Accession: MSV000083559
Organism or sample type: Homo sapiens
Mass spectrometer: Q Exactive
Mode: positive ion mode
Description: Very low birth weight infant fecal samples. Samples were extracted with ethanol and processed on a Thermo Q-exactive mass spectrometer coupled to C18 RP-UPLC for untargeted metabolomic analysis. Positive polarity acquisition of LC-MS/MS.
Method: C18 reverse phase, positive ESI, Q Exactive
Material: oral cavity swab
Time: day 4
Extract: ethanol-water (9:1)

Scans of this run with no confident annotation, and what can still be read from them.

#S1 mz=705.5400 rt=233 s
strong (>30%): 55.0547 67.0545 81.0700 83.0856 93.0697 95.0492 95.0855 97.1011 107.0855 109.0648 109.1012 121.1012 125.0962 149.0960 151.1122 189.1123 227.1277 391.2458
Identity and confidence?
Tentative formulas, best first: C41H73N2O7+ (score 0.15, explains 96%). By mass alone: 151.1122 C10H15O+, 109.1012 C8H13+, 107.0855 C8H11+, 97.1011 C7H13+, 95.0855 C7H11+, 93.0697 C7H9+, 83.0856 C6H11+, 81.0700 C6H9+, 67.0545 C5H7+, 55.0547 C4H7+.

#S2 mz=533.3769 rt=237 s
strong (>30%): 533.3828 [C30H54NaO6+ precursor]
medium (5-30%): 67.0546 [C5H7+] 81.0700 [C6H9+] 83.0857 [C6H11+] 93.0699 [C7H9+] 95.0855 [C7H11+] 97.1012 [C7H13+] 107.0855 [C8H11+] 109.1012 [C8H13+] 111.0805 [C7H11O+] 121.1012 125.0961 149.0598 [C9H9O2+] 189.1120 [C9H17O4+] 227.1278 [C12H19O4+] 245.1381 [C12H21O5+] 261.2210 [C18H29O+] 311.2212
Identity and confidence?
C30H54NaO6+; most likely C30H54O6 as [M+Na]+. No structure assigned. Class: Prenol lipids. Another ion of the same compound would help confirm this. (p = 0.77)

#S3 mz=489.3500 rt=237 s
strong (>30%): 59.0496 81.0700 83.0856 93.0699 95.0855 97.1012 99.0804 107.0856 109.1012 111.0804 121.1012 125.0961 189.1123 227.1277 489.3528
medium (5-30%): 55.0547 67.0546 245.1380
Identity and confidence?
By mass alone: 109.1012 C8H13+, 107.0856 C8H11+, 97.1012 C7H13+, 95.0855 C7H11+, 93.0699 C7H9+, 83.0856 C6H11+, 81.0700 C6H9+, 67.0546 C5H7+, 59.0496 C3H7O+, 55.0547 C4H7+.

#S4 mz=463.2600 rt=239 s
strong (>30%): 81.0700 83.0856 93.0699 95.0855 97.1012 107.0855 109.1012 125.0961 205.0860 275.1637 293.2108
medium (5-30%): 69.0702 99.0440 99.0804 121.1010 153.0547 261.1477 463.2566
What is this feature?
Tentative formulas, best first: C26H40O5P+ (score 0.20, explains 100%). By mass alone: 109.1012 C8H13+, 107.0855 C8H11+, 97.1012 C7H13+, 95.0855 C7H11+, 93.0699 C7H9+, 83.0856 C6H11+, 81.0700 C6H9+, 69.0702 C5H9+.

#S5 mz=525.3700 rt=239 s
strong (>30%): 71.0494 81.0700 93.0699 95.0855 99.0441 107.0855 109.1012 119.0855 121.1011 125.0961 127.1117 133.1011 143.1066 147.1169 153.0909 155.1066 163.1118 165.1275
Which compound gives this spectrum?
Tentative formulas, best first: C37H49O2+ (score 0.26, explains 100%). By mass alone: 147.1169 C11H15+, 119.0855 C9H11+, 109.1012 C8H13+, 107.0855 C8H11+, 95.0855 C7H11+, 93.0699 C7H9+, 81.0700 C6H9+.

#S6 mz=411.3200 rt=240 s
strong (>30%): 67.0546 [C5H7+] 71.0858 [C5H11+] 81.0700 [C6H9+] 93.0699 [C7H9+] 95.0855 [C7H11+] 97.1012 [C7H13+] 99.0441 [C5H7O2+] 99.0804 [C6H11O+] 107.0855 [C8H11+] 109.1012 [C8H13+] 111.0804 [C7H11O+] 121.1011 125.0961 133.1012 177.1273 [C12H17O+] 277.2157 [C18H29O2+ (C5H14N2O2 lost)] 295.2260 [C18H31O3+ (C5H12N2O lost)]
medium (5-30%): 151.1119 [C10H15O+]
What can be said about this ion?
C23H43N2O4+; most likely C23H42N2O4 as [M+H]+. No structure assigned. This scan alone may not settle the call. (p = 0.72)

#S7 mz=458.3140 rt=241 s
strong (>30%): 59.0496 [C3H7O+] 67.0546 [C5H7+] 69.0701 [C5H9+] 81.0700 [C6H9+] 85.0648 [C5H9O+] 93.0699 [C7H9+] 95.0855 [C7H11+] 97.1012 [C7H13+] 99.0440 [C5H7O2+] 99.0805 [C6H11O+] 107.0855 [C8H11+] 109.1011 [C8H13+] 119.0855 [C9H11+] 121.1012 123.1168 [C9H15+] 125.0960 133.1011 147.1167 [C11H15+]
Identity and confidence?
Ion formula probably C24H44NO7+. This scan alone may not settle the call. (p = 0.80)

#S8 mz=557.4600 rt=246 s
strong (>30%): 59.0496 [C3H7O+] 67.0545 [C5H7+] 81.0700 [C6H9+] 93.0698 [C7H9+] 95.0855 [C7H11+] 97.1012 [C7H13+] 107.0855 [C8H11+] 109.1012 [C8H13+] 119.0855 [C9H11+] 125.0960 133.1010 557.4565 [C36H61O4+ precursor]
medium (5-30%): 69.0702 [C5H9+] 83.0856 [C6H11+] 105.0698 [C8H9+] 121.1011 127.1117 [C8H15O+] 143.1067 [C8H15O2+]
Identity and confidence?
Ion formula probably C36H61O4+. This scan alone may not settle the call. (p = 0.85)

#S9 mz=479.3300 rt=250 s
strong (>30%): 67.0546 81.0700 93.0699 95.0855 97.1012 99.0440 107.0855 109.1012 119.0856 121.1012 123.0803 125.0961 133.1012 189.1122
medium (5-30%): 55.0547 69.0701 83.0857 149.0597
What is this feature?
By mass alone: 119.0856 C9H11+, 109.1012 C8H13+, 107.0855 C8H11+, 97.1012 C7H13+, 95.0855 C7H11+, 93.0699 C7H9+, 83.0857 C6H11+, 81.0700 C6H9+, 69.0701 C5H9+, 67.0546 C5H7+, 55.0547 C4H7+.

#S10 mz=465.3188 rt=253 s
strong (>30%): 67.0546 [C5H7+] 71.0858 [C5H11+] 81.0700 [C6H9+] 89.0597 93.0699 [C7H9+] 95.0855 [C7H11+] 97.1012 [C7H13+] 107.0855 [C8H11+] 109.1012 [C8H13+] 119.0857 [C9H11+] 121.1012 125.0961 133.0861 147.1170 [C11H15+] 275.2007 [C18H27O2+ (C9H18O4 lost)] 465.3174 [C27H45O6+ precursor]
medium (5-30%): 83.0857 [C6H11+] 99.0803 [C6H11O+]
Best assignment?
Ion formula probably C27H45O6+. (p = 0.57)

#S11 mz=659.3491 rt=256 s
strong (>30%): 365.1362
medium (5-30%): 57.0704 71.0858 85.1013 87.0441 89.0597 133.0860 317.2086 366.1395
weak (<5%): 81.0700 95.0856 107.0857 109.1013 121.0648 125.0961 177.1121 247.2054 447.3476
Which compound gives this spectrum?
By mass alone: 89.0597 C4H9O2+, 87.0441 C4H7O2+, 85.1013 C6H13+, 71.0858 C5H11+, 57.0704 C4H9+. Often a marker: 89.0597 (polyethylene glycol unit); isomers are possible.

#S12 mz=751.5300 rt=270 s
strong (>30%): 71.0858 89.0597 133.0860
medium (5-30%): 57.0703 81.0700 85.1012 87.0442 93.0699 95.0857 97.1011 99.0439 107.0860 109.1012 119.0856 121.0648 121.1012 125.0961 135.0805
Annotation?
Tentative formulas, best first: C43H75O10+ (score 0.08, explains 100%). By mass alone: 119.0856 C9H11+, 109.1012 C8H13+, 107.0860 C8H11+, 97.1011 C7H13+, 95.0857 C7H11+, 93.0699 C7H9+, 89.0597 C4H9O2+, 87.0442 C4H7O2+, 85.1012 C6H13+, 81.0700 C6H9+, 71.0858 C5H11+, 57.0703 C4H9+. Often a marker: 89.0597 (polyethylene glycol unit); isomers are possible.

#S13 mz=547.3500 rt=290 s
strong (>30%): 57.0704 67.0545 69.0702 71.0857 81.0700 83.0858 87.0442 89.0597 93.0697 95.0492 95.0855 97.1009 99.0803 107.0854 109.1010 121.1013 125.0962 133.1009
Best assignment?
Tentative formulas, best first: C28H51O10+ (score 0.14, explains 100%); C27H52N2O7P+ (score 0.08, explains 100%). By mass alone: 109.1010 C8H13+, 107.0854 C8H11+, 97.1009 C7H13+, 95.0855 C7H11+, 93.0697 C7H9+, 89.0597 C4H9O2+, 87.0442 C4H7O2+, 83.0858 C6H11+, 81.0700 C6H9+, 71.0857 C5H11+, 69.0702 C5H9+, 67.0545 C5H7+, 57.0704 C4H9+. Often a marker: 89.0597 (polyethylene glycol unit); isomers are possible.

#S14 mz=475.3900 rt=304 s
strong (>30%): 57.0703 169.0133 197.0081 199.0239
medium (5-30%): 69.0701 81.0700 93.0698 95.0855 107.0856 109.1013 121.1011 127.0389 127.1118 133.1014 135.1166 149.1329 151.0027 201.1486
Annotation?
By mass alone: 149.1329 C11H17+, 135.1166 C10H15+, 109.1013 C8H13+, 107.0856 C8H11+, 95.0855 C7H11+, 93.0698 C7H9+, 81.0700 C6H9+, 69.0701 C5H9+, 57.0703 C4H9+.

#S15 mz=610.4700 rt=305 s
strong (>30%): 59.0496 [C3H7O+] 93.0700 [C7H9+] 95.0855 [C7H11+] 109.1013 [C8H13+] 165.0910 [C10H13O2+] 167.1068 [C10H15O2+] 183.1019 [C10H15O3+] 195.1018 [C11H15O3+] 277.1794 [C17H25O3+] 295.1905 [C17H27O4+]
medium (5-30%): 81.0701 [C6H9+] 89.0597 107.0856 [C8H11+] 121.1018 125.0963 133.1010 149.0965 [C10H13O+] 151.1121 [C10H15O+]
What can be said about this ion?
Ion formula probably C35H64NO7+. (p = 0.54).
Possible structures for C35H60O7 [M+NH4]+ (probability): 20% CCCCCCCCCCCCC(O)C1CCC(C(O)CCCCC(=O)CC2CCCC(CC3=CC(C)OC3=O)O2)O1; 5% CCCCCCCCC(O)C1CCC(C2CCC(C(O)CCCCC(=O)CCCCCCCC3=CC(C)OC3=O)O2)O1; 75% none of these

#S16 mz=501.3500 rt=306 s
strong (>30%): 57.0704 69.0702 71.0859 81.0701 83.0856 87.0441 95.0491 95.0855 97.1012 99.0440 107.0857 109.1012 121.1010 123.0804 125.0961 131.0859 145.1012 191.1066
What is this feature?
By mass alone: 145.1012 C11H13+, 131.0859 C10H11+, 109.1012 C8H13+, 107.0857 C8H11+, 97.1012 C7H13+, 95.0855 C7H11+, 87.0441 C4H7O2+, 83.0856 C6H11+, 81.0701 C6H9+, 71.0859 C5H11+, 69.0702 C5H9+, 57.0704 C4H9+.

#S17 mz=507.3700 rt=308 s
strong (>30%): 59.0497 [C3H7O+] 71.0859 [C5H11+] 81.0700 [C6H9+] 93.0700 [C7H9+] 95.0856 [C7H11+] 99.0441 [C5H7O2+] 105.0701 [C8H9+] 107.0857 [C8H11+] 109.1012 [C8H13+] 119.0858 [C9H11+] 121.1014 127.1121 [C8H15O+] 133.1012 145.1013 [C11H13+] 147.1167 [C11H15+] 193.1233 [C12H17O2+] 207.1370 [C13H19O2+] 507.3710 [C30H51O6+ precursor]
What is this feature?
Ion formula probably C30H51O6+. Another ion of the same compound would help confirm this. (p = 0.86)

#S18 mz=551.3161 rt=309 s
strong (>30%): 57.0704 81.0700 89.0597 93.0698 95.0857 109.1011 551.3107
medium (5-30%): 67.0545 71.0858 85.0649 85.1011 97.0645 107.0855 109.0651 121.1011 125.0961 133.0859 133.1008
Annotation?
Tentative formulas, best first: C25H47N2O11+ (score 0.14, explains 100%). By mass alone: 109.1011 C8H13+, 107.0855 C8H11+, 95.0857 C7H11+, 93.0698 C7H9+, 89.0597 C4H9O2+, 85.1011 C6H13+, 81.0700 C6H9+, 71.0858 C5H11+, 67.0545 C5H7+, 57.0704 C4H9+. Often a marker: 89.0597 (polyethylene glycol unit); isomers are possible.

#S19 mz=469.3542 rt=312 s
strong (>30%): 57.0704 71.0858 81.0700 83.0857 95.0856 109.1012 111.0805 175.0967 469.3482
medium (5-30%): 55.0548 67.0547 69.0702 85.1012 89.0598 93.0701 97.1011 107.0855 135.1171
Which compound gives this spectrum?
Tentative formulas, best first: C27H49O6+ (score 0.15, explains 96%). By mass alone: 135.1171 C10H15+, 109.1012 C8H13+, 107.0855 C8H11+, 97.1011 C7H13+, 95.0856 C7H11+, 93.0701 C7H9+, 89.0598 C4H9O2+, 85.1012 C6H13+, 83.0857 C6H11+, 81.0700 C6H9+, 71.0858 C5H11+, 69.0702 C5H9+, 67.0547 C5H7+, 57.0704 C4H9+, 55.0548 C4H7+. Often a marker: 89.0598 (polyethylene glycol unit); isomers are possible.

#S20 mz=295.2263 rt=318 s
strong (>30%): 90.9767 158.9642
medium (5-30%): 67.0546 [C5H7+] 69.0702 [C5H9+] 71.0858 [C5H11+] 81.0701 [C6H9+] 93.0699 [C7H9+] 95.0855 [C7H11+] 107.0856 [C8H11+ (C10H20O3 lost)] 109.1012 [C8H13+ (C10H18O3 lost)] 119.0853 [C9H11+ (C9H20O3 lost)] 121.1010 137.0961 [C9H13O+ (C9H18O2 lost)] 151.1118 [C10H15O+ (C8H16O2 lost)] 172.0971 209.1170 [C12H17O3+ (C6H14 lost)] 277.2156 [C18H29O2+ (H2O lost)] 295.2264 [C18H31O3+ precursor]
Which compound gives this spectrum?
C18H31O3+; most likely C18H30O3 as [M+H]+. No structure assigned. (p = 0.82)

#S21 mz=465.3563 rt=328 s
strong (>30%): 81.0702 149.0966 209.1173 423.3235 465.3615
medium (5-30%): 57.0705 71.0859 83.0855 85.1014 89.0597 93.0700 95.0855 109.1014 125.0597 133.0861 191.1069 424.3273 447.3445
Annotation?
Precursor loses H2O to 447.3445. By mass alone: 149.0966 C10H13O+, 109.1014 C8H13+, 95.0855 C7H11+, 93.0700 C7H9+, 89.0597 C4H9O2+, 85.1014 C6H13+, 83.0855 C6H11+, 81.0702 C6H9+, 71.0859 C5H11+, 57.0705 C4H9+. Often a marker: 89.0597 (polyethylene glycol unit); isomers are possible.

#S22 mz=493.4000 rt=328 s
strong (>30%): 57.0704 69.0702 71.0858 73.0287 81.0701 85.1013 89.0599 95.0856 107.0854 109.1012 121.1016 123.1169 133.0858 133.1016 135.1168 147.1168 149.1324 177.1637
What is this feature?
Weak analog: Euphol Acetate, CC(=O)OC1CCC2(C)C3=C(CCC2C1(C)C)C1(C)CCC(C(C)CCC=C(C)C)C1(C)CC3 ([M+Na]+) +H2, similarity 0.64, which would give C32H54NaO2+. By mass alone: 149.1324 C11H17+, 147.1168 C11H15+, 135.1168 C10H15+, 123.1169 C9H15+, 109.1012 C8H13+, 107.0854 C8H11+, 95.0856 C7H11+, 89.0599 C4H9O2+, 85.1013 C6H13+, 81.0701 C6H9+, 73.0287 C3H5O2+, 71.0858 C5H11+, 69.0702 C5H9+, 57.0704 C4H9+. Often a marker: 89.0599 (polyethylene glycol unit); isomers are possible.

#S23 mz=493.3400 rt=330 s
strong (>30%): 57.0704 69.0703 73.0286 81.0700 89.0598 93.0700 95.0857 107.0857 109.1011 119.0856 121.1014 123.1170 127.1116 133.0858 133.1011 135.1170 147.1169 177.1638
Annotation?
By mass alone: 147.1169 C11H15+, 135.1170 C10H15+, 123.1170 C9H15+, 119.0856 C9H11+, 109.1011 C8H13+, 107.0857 C8H11+, 95.0857 C7H11+, 93.0700 C7H9+, 89.0598 C4H9O2+, 81.0700 C6H9+, 73.0286 C3H5O2+, 69.0703 C5H9+, 57.0704 C4H9+. Often a marker: 89.0598 (polyethylene glycol unit); isomers are possible.

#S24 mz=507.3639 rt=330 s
strong (>30%): 507.3658 [C28H52NaO6+ precursor]
medium (5-30%): 80.9481 195.0993 [C9H16NaO3+] 251.1251 [C12H20NaO4+]
weak (<5%): 57.0705 [C4H9+] 69.0702 [C5H9+] 81.0701 [C6H9+] 89.0597 93.0699 [C7H9+] 95.0856 [C7H11+] 107.0856 [C8H11+] 109.1014 [C8H13+] 121.1014 123.1168 [C9H15+] 147.1170 [C11H15+] 151.0970 [C6H15O4+] 189.0910 [C12H13O2+] 313.2733 [C19H37O3+ (C9H15NaO3 lost)]
Annotation?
C28H52NaO6+; most likely C28H52O6 as [M+Na]+. No structure assigned. This scan alone may not settle the call. (p = 0.74)

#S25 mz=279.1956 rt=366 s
strong (>30%): 101.0599 [C5H9O2+ (C12H18O lost)] 119.0856 [C9H11+ (C8H16O3 lost)] 135.1168 [C10H15+ (C7H12O3 lost)] 149.0236 219.0569
medium (5-30%): 81.0702 [C6H9+ (C11H18O3 lost)] 93.0698 [C7H9+ (C10H18O3 lost)] 95.0858 [C7H11+ (C10H16O3 lost)] 105.0699 [C8H9+ (C9H18O3 lost)] 107.0858 [C8H11+ (C9H16O3 lost)] 125.0599 [C7H9O2+ (C10H18O lost)] 125.0963 129.0549 [C6H9O3+ (C11H18 lost)] 133.1021 149.1331 [C11H17+ (C6H10O3 lost)] 225.1642 [C17H21+ (3 H2O lost)] 261.1850 [C17H25O2+ (H2O lost)] 279.1968 [C17H27O3+ precursor]
Which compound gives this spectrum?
Composition C17H27O3+; not identified further. (p = 0.98)

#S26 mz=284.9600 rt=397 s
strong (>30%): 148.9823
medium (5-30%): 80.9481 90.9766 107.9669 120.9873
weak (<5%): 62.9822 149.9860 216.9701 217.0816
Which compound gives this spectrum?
Likely inorganic or metal-containing ion. (p = 0.80)

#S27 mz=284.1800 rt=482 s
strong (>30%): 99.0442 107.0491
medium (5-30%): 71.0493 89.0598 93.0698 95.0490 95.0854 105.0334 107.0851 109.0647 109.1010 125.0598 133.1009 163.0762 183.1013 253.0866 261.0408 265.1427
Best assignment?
By mass alone: 109.1010 C8H13+, 107.0851 C8H11+, 95.0854 C7H11+, 93.0698 C7H9+, 89.0598 C4H9O2+. Often a marker: 89.0598 (polyethylene glycol unit); isomers are possible.
